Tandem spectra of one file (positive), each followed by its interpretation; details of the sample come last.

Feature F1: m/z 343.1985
56.9653 17
70.0653 65 C4H8N+
72.0809 15 C4H10N+
86.0963 76 C5H12N+
116.0705 31 C5H10NO2+
163.0749 14 C10H11O2+
183.0332 14
183.1126 15 C9H15N2O2+
200.1392 100 C9H18N3O2+
201.0428 16
227.0226 81
228.1341 16 C10H18N3O3+
229.1534 14
245.0331 82
What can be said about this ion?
Ion C15H27N4O5+, likely [M+H]+ of C15H26N4O5; structure open. A better scan would help confirm this. Estimated probability 0.86. RT 1.3 min.
Chance of each structure for C15H26N4O5 [M+H]+: Asn-Ile-Pro, CCC(C)C(NC(=O)C(N)CC(N)=O)C(=O)N1CCCC1C(=O)O (10%) | Asn-Leu-Pro, CC(C)CC(NC(=O)C(N)CC(N)=O)C(=O)N1CCCC1C(=O)O (5%) | not listed (85%)

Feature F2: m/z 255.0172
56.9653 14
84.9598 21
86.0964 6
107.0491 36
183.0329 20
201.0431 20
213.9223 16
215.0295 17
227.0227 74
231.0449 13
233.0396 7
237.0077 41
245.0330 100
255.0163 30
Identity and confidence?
Likely calcium adduct ion: CaC6H14NO5Cl+. Estimated probability 0.63. RT 1.4 min.

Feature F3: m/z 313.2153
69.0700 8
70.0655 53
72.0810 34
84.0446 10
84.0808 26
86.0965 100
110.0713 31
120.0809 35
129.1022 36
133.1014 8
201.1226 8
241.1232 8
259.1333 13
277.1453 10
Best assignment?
Low-mass fragments fit 133.1014 C10H13+, 120.0809 C8H10N+, 110.0713 C5H8N3+, 86.0965 C5H12N+, 84.0808 C5H10N+, 84.0446 C4H6NO+, 72.0810 C4H10N+, 70.0655 C4H8N+, 69.0700 C5H9+. Often a marker: 120.0809 (phenylalanine immonium), 110.0713 (histidine immonium), 86.0965 (leucine or isoleucine immonium); isomers are possible. RT 2.5 min.

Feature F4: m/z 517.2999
70.0654 30 C4H8N+
72.0810 50 C4H10N+
74.0603 13 C3H8NO+
84.0447 9 C4H6NO+
84.0812 9 C5H10N+
86.0965 100 C5H12N+
87.0555 8 C3H7N2O+
140.0683 13 C5H8N4O+•
159.0762 14 C6H11N2O3+
183.1124 9 C9H15N2O2+
200.1394 69 C9H18N3O2+
228.1337 37 C10H18N3O3+
272.1607 9 C12H22N3O4+
499.2794 7
What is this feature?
Tentative composition C22H41N6O8+. Estimated probability 0.69. RT 2.6 min.

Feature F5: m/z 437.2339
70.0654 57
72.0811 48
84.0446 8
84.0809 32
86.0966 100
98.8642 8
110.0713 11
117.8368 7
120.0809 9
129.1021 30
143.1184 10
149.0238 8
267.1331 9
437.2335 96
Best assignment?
Low-mass fragments fit 143.1184 C7H15N2O+, 129.1021 C6H13N2O+, 120.0809 C8H10N+, 110.0713 C5H8N3+, 86.0966 C5H12N+, 84.0809 C5H10N+, 84.0446 C4H6NO+, 72.0811 C4H10N+, 70.0654 C4H8N+. Often a marker: 86.0966 (leucine or isoleucine immonium), 84.0809 (lysine or pipecolate immonium), 70.0654 (proline immonium); isomers are possible. RT 2.6 min.

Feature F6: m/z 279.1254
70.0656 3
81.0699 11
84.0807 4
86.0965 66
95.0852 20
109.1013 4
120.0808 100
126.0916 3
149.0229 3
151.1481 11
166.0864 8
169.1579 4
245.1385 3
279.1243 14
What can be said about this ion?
Formula candidates: C15H20ClN2O+ 0.27. Low-mass fragments fit 151.1481 C11H19+, 120.0808 C8H10N+, 95.0852 C7H11+, 86.0965 C5H12N+, 81.0699 C6H9+. Often a marker: 120.0808 (phenylalanine immonium), 86.0965 (leucine or isoleucine immonium); isomers are possible. RT 2.8 min.

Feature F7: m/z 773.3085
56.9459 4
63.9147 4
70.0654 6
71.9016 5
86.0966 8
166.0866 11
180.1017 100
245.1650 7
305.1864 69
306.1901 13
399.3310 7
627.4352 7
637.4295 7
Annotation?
Low-mass fragments fit 86.0966 C5H12N+, 70.0654 C4H8N+. RT 3.3 min.

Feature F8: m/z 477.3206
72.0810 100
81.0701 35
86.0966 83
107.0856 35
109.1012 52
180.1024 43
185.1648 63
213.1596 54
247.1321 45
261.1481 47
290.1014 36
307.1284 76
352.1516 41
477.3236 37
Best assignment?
Low-mass fragments fit 109.1012 C8H13+, 107.0856 C8H11+, 86.0966 C5H12N+, 81.0701 C6H9+, 72.0810 C4H10N+. Often a marker: 86.0966 (leucine or isoleucine immonium); isomers are possible. RT 3.3 min.

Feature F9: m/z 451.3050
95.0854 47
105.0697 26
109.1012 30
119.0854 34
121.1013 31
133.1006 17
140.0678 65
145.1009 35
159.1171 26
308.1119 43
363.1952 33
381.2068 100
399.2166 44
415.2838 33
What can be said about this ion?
Precursor loses 2 H2O to 415.2838. Low-mass fragments fit 159.1171 C12H15+, 145.1009 C11H13+, 133.1006 C10H13+, 121.1013 C9H13+, 119.0854 C9H11+, 109.1012 C8H13+, 105.0697 C8H9+, 95.0854 C7H11+. RT 3.6 min.

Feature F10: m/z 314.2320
81.0700 27 C6H9+
95.0855 32 C7H11+
133.1013 20 C10H13+
149.0598 23 C9H9O2+
159.1168 23 C12H15+
211.1121 23
215.1794 100 C16H23+
227.1187 21
243.1748 29 C17H23O+
261.1847 87 C17H25O2+
267.1746 43
268.1779 22
269.1891 24
279.1951 51 C17H27O3+
What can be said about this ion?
Ion C17H32NO4+, likely [M+NH4]+ of C17H28O4; structure open. Estimated probability 0.85. RT 3.8 min.

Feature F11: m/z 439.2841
81.0700 43 C6H9+
93.0699 39 C7H9+
95.0855 79 C7H11+
107.0856 47 C8H11+
109.1012 36 C8H13+
119.0854 35 C9H11+
121.1011 38 C9H13+
145.1011 56 C11H13+
159.1169 54 C12H15+
213.1638 35 C16H21+
321.2211 36 C23H29O+
339.2323 90 C23H31O2+
357.2420 56 C23H33O3+
439.2864 100 C28H39O4+ (precursor)
What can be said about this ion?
Tentative composition C28H39O4+. Estimated probability 0.53. RT 4.5 min.

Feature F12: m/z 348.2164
81.0702 9 C6H9+
93.0697 10 C7H9+
95.0855 8 C7H11+
107.0852 15 C8H11+
109.1011 10 C8H13+
119.0845 10 C9H11+
121.1012 12 C9H13+
133.1019 9 C10H13+
203.1056 14 C13H15O2+
255.2116 11 C19H27+
269.1898 8 C19H25O+
285.1841 52 C19H25O2+
331.2263 100
342.3996 9
What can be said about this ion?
Ion C20H30NO4+, likely [M+NH4]+ of C20H26O4; structure open. Class: Prenol lipids. Estimated probability 0.95. RT 5.2 min.
Chance of each structure for C20H26O4 [M+NH4]+: CC(C(=O)O)c1ccc2c(c1)CCC1C(C)(C(=O)O)CCCC21C (33%) | 15-Hydroxy-7-oxodehydroabietic acid, CC(C)(O)c1ccc2c(c1)C(=O)CC1C(C)(C(=O)O)CCCC21C (4%) | not listed (63%)

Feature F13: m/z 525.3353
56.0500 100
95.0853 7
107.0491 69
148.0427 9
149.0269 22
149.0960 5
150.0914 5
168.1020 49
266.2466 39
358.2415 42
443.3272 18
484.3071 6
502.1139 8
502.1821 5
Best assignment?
Formula candidates: C28H49N2O5S+ 0.46. Low-mass fragments fit 150.0914 C9H12NO+, 149.0960 C10H13O+, 107.0491 C7H7O+, 95.0853 C7H11+, 56.0500 C3H6N+. RT 6.0 min.

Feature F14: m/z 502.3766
66.0168 14
71.0856 29 C5H11+
85.1008 19 C6H13+
89.0595 100
107.0860 20 C8H11+
118.9784 15
121.0649 36 C8H9O+
133.0861 32
135.9671 17
165.0901 31 C10H13O2+
177.1118 18
302.1260 15
What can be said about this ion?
Tentatively CCCCCCCCCc1ccc(OCCOCCOCCOCCOCCOCCO)cc1 or a related isomer (C27H48O7, [M+NH4]+). Estimated probability 0.52. RT 6.8 min.
Chance of each structure for C27H48O7 [M+NH4]+: CCCCCCCCCc1ccc(OCCOCCOCCOCCOCCOCCO)cc1 (41%) | CCCCCCC(C)(C)c1ccc(OCCOCCOCCOCCOCCOCCO)cc1 (15%) | CCCCCCCCCc1ccccc1OCCOCCOCCOCCOCCOCCO (5%) | not listed (39%)

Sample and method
Organism: Rattus norvegicus
MS platform: maXis
Sample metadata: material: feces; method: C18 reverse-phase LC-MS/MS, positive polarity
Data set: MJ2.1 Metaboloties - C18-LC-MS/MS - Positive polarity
